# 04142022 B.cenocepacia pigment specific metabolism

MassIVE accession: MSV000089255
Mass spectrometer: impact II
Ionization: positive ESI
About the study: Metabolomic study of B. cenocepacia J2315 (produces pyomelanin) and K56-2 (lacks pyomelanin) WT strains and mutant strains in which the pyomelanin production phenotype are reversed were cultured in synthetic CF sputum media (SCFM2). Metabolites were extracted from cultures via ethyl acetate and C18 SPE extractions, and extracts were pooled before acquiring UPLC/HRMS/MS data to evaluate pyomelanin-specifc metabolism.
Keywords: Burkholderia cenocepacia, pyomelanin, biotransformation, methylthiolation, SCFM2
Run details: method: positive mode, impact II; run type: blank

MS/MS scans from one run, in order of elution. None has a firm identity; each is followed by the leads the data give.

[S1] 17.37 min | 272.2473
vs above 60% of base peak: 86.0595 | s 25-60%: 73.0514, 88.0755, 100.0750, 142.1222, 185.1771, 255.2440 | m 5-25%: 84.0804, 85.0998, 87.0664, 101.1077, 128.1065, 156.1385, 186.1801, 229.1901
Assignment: Unknown.

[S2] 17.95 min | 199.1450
vs above 60% of base peak: 199.1443 [C10H19N2O2+ precursor] | m 5-25%: 95.0602 [C5H7N2+ (loss of C5H12O2)], 123.0917 [C7H11N2+ (loss of C3H8O2)], 127.0868 [C6H11N2O+ (loss of C4H8O)], 131.0813 [C5H11N2O2+ (loss of C5H8)], 139.0865 [C7H11N2O+ (loss of C3H8O)], 140.0942, 157.0963 [C7H13N2O2+ (loss of C3H6)], 163.1235 [C10H15N2+ (loss of 2 H2O)], 165.1382, 197.1287 | w below 5%: 69.0685 [C5H9+ (loss of C5H10N2O2)], 80.0492 [C5H6N+ (loss of C5H13NO2)], 82.0649 [C5H8N+ (loss of C5H11NO2)], 94.0653 [C6H8N+ (loss of C4H11NO2)], 96.0808 [C6H10N+ (loss of C4H9NO2)], 107.0602 [C6H7N2+ (loss of C4H12O2)], 109.0753 [C6H9N2+ (loss of C4H10O2)], 122.0836, 137.1085 [C8H13N2+ (loss of C2H6O2)], 148.0998
Assignment: Ion C10H19N2O2+, likely [M+H]+ of C10H18N2O2; structure open.

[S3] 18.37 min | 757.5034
vs above 60% of base peak: 195.0033 [C3H9NaO6P+] | s 25-60%: 757.4967 [C39H75NaO10P+ precursor] | m 5-25%: 95.0851 [C7H11+]
Assignment: Ion C39H75NaO10P+, likely [M+Na]+ of C39H75O10P; structure open. Likely class: Glycerophospholipids.

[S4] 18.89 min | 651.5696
vs above 60% of base peak: 115.0862 [C5H11N2O+], 651.5657 [C39H75N2O5+ precursor] | s 25-60%: 70.0646 [C4H8N+] | m 5-25%: 116.0707 [C5H10NO2+], 116.0893, 133.0966 [C5H13N2O2+], 237.2216 [C16H29O+], 351.3010 [C21H39N2O2+], 352.2847 [C21H38NO3+], 369.3136 [C21H41N2O3+] | w below 5%: 159.0778
Assignment: Tentatively CCCCCCCCC=CCCCCCCCCCCCC(=O)OC(CCCCC)CCCCCC(=O)NC(CCCN)C(=O)O or a related isomer (C39H74N2O5, [M+H]+). Likely class: Carboxylic acids and derivatives.

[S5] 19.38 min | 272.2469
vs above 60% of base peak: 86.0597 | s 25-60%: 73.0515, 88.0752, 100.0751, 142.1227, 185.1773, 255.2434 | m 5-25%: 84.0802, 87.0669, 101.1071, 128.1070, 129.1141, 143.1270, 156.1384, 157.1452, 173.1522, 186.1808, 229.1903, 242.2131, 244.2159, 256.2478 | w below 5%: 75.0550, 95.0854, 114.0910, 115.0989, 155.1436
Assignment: No confident match or formula.

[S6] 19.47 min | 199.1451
vs above 60% of base peak: 199.1443 [C10H19N2O2+ precursor] | m 5-25%: 95.0597 [C5H7N2+ (loss of C5H12O2)], 123.0917 [C7H11N2+ (loss of C3H8O2)], 127.0862 [C6H11N2O+ (loss of C4H8O)], 139.0866 [C7H11N2O+ (loss of C3H8O)], 140.0939, 157.0978 [C7H13N2O2+ (loss of C3H6)], 163.1232 [C10H15N2+ (loss of 2 H2O)], 197.1282 | w below 5%: 69.0693 [C5H9+ (loss of C5H10N2O2)], 80.0489 [C5H6N+ (loss of C5H13NO2)], 81.0451 [C4H5N2+ (loss of C6H14O2)], 82.0647 [C5H8N+ (loss of C5H11NO2)], 94.0645 [C6H8N+ (loss of C4H11NO2)], 96.0807 [C6H10N+ (loss of C4H9NO2)], 97.0749 [C5H9N2+ (loss of C5H10O2)], 107.0602 [C6H7N2+ (loss of C4H12O2)], 109.0759 [C6H9N2+ (loss of C4H10O2)], 111.0909 [C6H11N2+ (loss of C4H8O2)], 122.0838, 124.0948, 125.0705 [C6H9N2O+ (loss of C4H10O)], 131.0817 [C5H11N2O2+ (loss of C5H8)], 135.0918 [C8H11N2+ (loss of C2H8O2)], 137.1071 [C8H13N2+ (loss of C2H6O2)], 148.1008, 164.1265, 165.1380
Assignment: Tentative composition C10H19N2O2+.

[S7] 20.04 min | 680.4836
vs above 60% of base peak: 495.2661 [C30H40O4P+ (loss of C12H27N)], 663.4536 [C42H64O4P+ (loss of NH3)] | s 25-60%: 439.2045 [C26H32O4P+], 496.2682, 551.3293 [C34H48O4P+ (loss of C8H19N)], 664.4568 | m 5-25%: 115.0868, 383.1411 [C22H24O4P+], 440.2059, 552.3344, 607.3901 [C38H56O4P+ (loss of C4H11N)], 665.4597 | w below 5%: 116.0705
Assignment: [M+NH4]+ of C42H63O4P, probably Tris(2,4-di-tert-butylphenyl)phosphate, CC(C)(C)c1ccc(OP(=O)(Oc2ccc(C(C)(C)C)cc2C(C)(C)C)Oc2ccc(C(C)(C)C)cc2C(C)(C)C)c(C(C)(C)C)c1. Likely class: Organic phosphoric acids and derivatives.
Ranked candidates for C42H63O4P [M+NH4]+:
78% Tris(2,4-di-tert-butylphenyl)phosphate, CC(C)(C)c1ccc(OP(=O)(Oc2ccc(C(C)(C)C)cc2C(C)(C)C)Oc2ccc(C(C)(C)C)cc2C(C)(C)C)c(C(C)(C)C)c1
22% something else

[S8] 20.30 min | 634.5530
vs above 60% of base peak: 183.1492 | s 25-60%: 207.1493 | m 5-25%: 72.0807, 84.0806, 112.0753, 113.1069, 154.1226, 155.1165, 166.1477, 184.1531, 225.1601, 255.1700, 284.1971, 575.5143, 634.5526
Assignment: Fragments with one fitting formula: 113.1069 C6H13N2+, 84.0806 C5H10N+, 72.0807 C4H10N+.

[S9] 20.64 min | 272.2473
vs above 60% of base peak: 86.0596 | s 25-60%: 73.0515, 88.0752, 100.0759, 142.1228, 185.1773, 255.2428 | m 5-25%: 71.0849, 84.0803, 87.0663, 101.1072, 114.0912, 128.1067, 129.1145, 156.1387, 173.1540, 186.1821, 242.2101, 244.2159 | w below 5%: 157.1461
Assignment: Fragments with one fitting formula: 71.0849 C5H11+.

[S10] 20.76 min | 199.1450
vs above 60% of base peak: 199.1440 [C10H19N2O2+ precursor] | m 5-25%: 95.0606 [C5H7N2+ (loss of C5H12O2)], 123.0916 [C7H11N2+ (loss of C3H8O2)], 127.0865 [C6H11N2O+ (loss of C4H8O)], 139.0868 [C7H11N2O+ (loss of C3H8O)], 140.0938, 157.0974 [C7H13N2O2+ (loss of C3H6)], 163.1224 [C10H15N2+ (loss of 2 H2O)], 197.1286 | w below 5%: 69.0692 [C5H9+ (loss of C5H10N2O2)], 80.0500 [C5H6N+ (loss of C5H13NO2)], 81.0443 [C4H5N2+ (loss of C6H14O2)], 82.0646 [C5H8N+ (loss of C5H11NO2)], 94.0646 [C6H8N+ (loss of C4H11NO2)], 96.0810 [C6H10N+ (loss of C4H9NO2)], 97.0394 [C4H5N2O+ (loss of C6H14O)], 97.0762 [C5H9N2+ (loss of C5H10O2)], 109.0761 [C6H9N2+ (loss of C4H10O2)], 111.0921 [C6H11N2+ (loss of C4H8O2)], 122.0841, 124.0947, 125.0705 [C6H9N2O+ (loss of C4H10O)], 131.0810 [C5H11N2O2+ (loss of C5H8)], 137.1074 [C8H13N2+ (loss of C2H6O2)], 148.0993, 164.1272, 165.1378
Assignment: Tentative composition C10H19N2O2+.

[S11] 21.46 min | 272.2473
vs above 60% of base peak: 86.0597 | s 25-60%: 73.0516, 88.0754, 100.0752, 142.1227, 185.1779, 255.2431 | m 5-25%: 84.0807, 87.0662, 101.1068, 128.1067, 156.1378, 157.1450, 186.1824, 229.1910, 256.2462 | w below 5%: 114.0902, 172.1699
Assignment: Not annotated.

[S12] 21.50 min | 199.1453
vs above 60% of base peak: 199.1439 [C10H19N2O2+ precursor] | m 5-25%: 95.0601 [C5H7N2+ (loss of C5H12O2)], 123.0916 [C7H11N2+ (loss of C3H8O2)], 127.0859 [C6H11N2O+ (loss of C4H8O)], 131.0817 [C5H11N2O2+ (loss of C5H8)], 140.0939, 157.0963 [C7H13N2O2+ (loss of C3H6)], 163.1231 [C10H15N2+ (loss of 2 H2O)], 197.1282 | w below 5%: 69.0696 [C5H9+ (loss of C5H10N2O2)], 80.0488 [C5H6N+ (loss of C5H13NO2)], 81.0446 [C4H5N2+ (loss of C6H14O2)], 82.0643 [C5H8N+ (loss of C5H11NO2)], 94.0643 [C6H8N+ (loss of C4H11NO2)], 96.0668, 96.0798 [C6H10N+ (loss of C4H9NO2)], 107.0592 [C6H7N2+ (loss of C4H12O2)], 109.0756 [C6H9N2+ (loss of C4H10O2)], 111.0906 [C6H11N2+ (loss of C4H8O2)], 121.0761 [C7H9N2+ (loss of C3H10O2)], 122.0839, 124.0957, 125.0711 [C6H9N2O+ (loss of C4H10O)], 137.1077 [C8H13N2+ (loss of C2H6O2)], 139.0864 [C7H11N2O+ (loss of C3H8O)], 148.0995, 164.1269, 165.1382
Assignment: Tentative composition C10H19N2O2+.

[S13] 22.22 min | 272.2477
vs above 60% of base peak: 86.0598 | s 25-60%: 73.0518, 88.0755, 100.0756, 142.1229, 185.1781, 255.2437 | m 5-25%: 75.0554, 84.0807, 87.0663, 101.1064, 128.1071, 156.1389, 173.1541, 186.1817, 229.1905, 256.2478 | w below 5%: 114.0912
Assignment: Unknown.

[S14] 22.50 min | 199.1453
vs above 60% of base peak: 199.1444 [C10H19N2O2+ precursor] | m 5-25%: 95.0605 [C5H7N2+ (loss of C5H12O2)], 96.0814 [C6H10N+ (loss of C4H9NO2)], 123.0920 [C7H11N2+ (loss of C3H8O2)], 127.0863 [C6H11N2O+ (loss of C4H8O)], 139.0871 [C7H11N2O+ (loss of C3H8O)], 140.0945, 157.0975 [C7H13N2O2+ (loss of C3H6)], 163.1239 [C10H15N2+ (loss of 2 H2O)], 197.1288 | w below 5%: 69.0699 [C5H9+ (loss of C5H10N2O2)], 80.0493 [C5H6N+ (loss of C5H13NO2)], 81.0446 [C4H5N2+ (loss of C6H14O2)], 82.0649 [C5H8N+ (loss of C5H11NO2)], 94.0650 [C6H8N+ (loss of C4H11NO2)], 96.0666, 97.0398 [C4H5N2O+ (loss of C6H14O)], 97.0757 [C5H9N2+ (loss of C5H10O2)], 107.0603 [C6H7N2+ (loss of C4H12O2)], 109.0761 [C6H9N2+ (loss of C4H10O2)], 111.0916 [C6H11N2+ (loss of C4H8O2)], 125.0718 [C6H9N2O+ (loss of C4H10O)], 131.0816 [C5H11N2O2+ (loss of C5H8)], 135.0913 [C8H11N2+ (loss of C2H8O2)], 137.1077 [C8H13N2+ (loss of C2H6O2)], 148.0999, 164.1253, 165.1386
Assignment: Tentative composition C10H19N2O2+.

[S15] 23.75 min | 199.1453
vs above 60% of base peak: 199.1446 [C10H19N2O2+ precursor] | s 25-60%: 123.0912 [C7H11N2+ (loss of C3H8O2)] | m 5-25%: 95.0605 [C5H7N2+ (loss of C5H12O2)], 107.0598 [C6H7N2+ (loss of C4H12O2)], 109.0752 [C6H9N2+ (loss of C4H10O2)], 127.0871 [C6H11N2O+ (loss of C4H8O)], 131.0830, 137.1060 [C8H13N2+ (loss of C2H6O2)], 140.0942, 157.0962 [C7H13N2O2+ (loss of C3H6)], 163.1235 [C10H15N2+ (loss of 2 H2O)], 197.1280
Assignment: Ion C10H19N2O2+, likely [M+H]+ of C10H18N2O2; structure open.
